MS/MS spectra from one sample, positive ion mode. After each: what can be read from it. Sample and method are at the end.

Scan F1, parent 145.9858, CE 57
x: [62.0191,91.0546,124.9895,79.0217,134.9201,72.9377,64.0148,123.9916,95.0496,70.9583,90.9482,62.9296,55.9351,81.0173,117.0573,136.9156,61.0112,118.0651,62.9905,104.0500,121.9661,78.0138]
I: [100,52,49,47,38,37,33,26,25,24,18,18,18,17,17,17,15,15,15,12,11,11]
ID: No annotation. It comes off at 0.6 min.

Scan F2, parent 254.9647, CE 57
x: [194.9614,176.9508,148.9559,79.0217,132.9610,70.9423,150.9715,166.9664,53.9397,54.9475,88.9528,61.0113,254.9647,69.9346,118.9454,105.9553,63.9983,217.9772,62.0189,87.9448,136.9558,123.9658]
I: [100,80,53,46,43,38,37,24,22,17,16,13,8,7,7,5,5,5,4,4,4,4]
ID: Reads as inorganic or metal-containing ion. It comes off at 0.6 min.

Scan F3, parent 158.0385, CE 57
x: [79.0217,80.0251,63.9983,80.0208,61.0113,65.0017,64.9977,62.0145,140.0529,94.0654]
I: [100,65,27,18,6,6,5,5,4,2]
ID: Ion formula C4H13O2S2+; adduct and structure open. What was isolated is the M+1 isotope of that ion. It comes off at 0.6 min.

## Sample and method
MS platform: Thermo Q Exactive HF hybrid Orbitrap
Material: bacterial growth medium
Dose: 20 µM
Medium: Brain Heart Infusion
Run type: medium control
Sample metadata: chromatography: HILIC; ACQUITY UPLC BEH Amide (150 x 2.1mm,1.7um); sample source: bacterial growth media
Dataset: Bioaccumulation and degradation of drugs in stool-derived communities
